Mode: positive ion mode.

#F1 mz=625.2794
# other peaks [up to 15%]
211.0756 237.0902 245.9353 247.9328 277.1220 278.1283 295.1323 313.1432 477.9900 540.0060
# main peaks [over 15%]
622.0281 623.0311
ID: Ion formula C38H41O8+; adduct and structure open. Another ion of the same compound would help confirm this. Much of the strong signal is not assigned to this ion. RT 3.5 min.

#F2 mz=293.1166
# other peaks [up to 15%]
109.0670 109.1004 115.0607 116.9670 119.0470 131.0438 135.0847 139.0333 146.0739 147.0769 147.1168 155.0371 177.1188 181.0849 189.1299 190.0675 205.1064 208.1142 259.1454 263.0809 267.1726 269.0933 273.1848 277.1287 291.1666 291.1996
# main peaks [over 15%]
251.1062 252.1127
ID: Best ion formula, uncertain: C19H17O3+. RT 3.8 min.
Fragment ions: 251.1062 C17H15O2+ loss of C2H2O | 252.1127 C17H16O2+•

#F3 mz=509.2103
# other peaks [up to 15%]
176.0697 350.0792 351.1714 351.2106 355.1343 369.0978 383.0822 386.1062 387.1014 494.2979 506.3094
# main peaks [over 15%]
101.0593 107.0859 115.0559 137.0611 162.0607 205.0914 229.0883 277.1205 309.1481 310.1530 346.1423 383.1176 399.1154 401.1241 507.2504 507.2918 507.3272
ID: Low-mass fragments fit 107.0859 C8H11+, 101.0593 C5H9O2+. Formula: undetermined. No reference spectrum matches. RT 4.6 min.

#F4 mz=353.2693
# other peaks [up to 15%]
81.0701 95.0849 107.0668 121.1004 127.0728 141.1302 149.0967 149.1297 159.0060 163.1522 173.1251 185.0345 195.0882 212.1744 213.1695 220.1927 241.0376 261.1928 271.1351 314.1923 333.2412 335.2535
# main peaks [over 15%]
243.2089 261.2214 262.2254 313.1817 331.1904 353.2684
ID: A weak lead: MG 18:3, C21H36O4, [M+H]+. RT 5.4 min.
